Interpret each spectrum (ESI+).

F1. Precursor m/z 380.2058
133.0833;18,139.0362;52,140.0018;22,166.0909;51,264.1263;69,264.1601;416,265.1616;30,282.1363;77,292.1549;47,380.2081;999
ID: Ion C18H31NNaO6+, likely [M+Na]+ of C18H31NO6; structure open. Estimated probability 0.79. RT = 164 s.
Ranked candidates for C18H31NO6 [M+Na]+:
  CCC=C(C)C(O)C(C)C(=O)NCC(=O)C(C)C(O)C(C)C(=O)OC 40%
  other 60%
Peak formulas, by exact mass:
  139.0362 = C5H8NaO3+
  282.1363 = C14H20NO5+ (C4H11NaO lost)
  380.2081 = C18H31NNaO6+ (precursor)

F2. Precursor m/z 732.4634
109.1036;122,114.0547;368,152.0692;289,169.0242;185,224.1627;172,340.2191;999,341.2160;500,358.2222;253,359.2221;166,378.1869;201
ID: Ion C36H66N3O12+, likely [2M+NH4]+ of C18H31NO6; structure open. Another ion of the same compound would help confirm this. Estimated probability 0.71. RT = 167 s.
Peak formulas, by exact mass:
  114.0547 = C5H8NO2+
  152.0692 = C8H10NO2+
  169.0242 = C6H5N2O4+
  341.2160 = C15H33O8+
  359.2221 = C22H31O4+

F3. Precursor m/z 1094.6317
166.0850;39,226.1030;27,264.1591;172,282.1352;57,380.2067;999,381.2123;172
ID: Best ion formula, uncertain: C62H88N5O12+. Another ion of the same compound would help confirm this. Estimated probability 0.65. RT = 167 s.
Peak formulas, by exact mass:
  264.1591 = C15H22NO3+

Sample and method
Acquired on: Maxis II HD Bruker q-TOF
Study design: A spectral library of natural product standards from the NIH NGC collection, analysed by untargeted LC-MS/MS in positive ionization mode. Each run is a pooled well of pure compounds from a 96-well plate, so there are no experimental groups to compare.
Preparation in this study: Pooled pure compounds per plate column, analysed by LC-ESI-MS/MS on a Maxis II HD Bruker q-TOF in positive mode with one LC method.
This injection: material: 8-hydroxy-3-methyl-1-oxo-3,4-dihydroisochromene-5-carboxylic acid; run type: standard
Study: NIH NGC Natural Products 2406 Standards analyzed by untargeted LC-MS/MS in positive ionization mode - part 1
Accession: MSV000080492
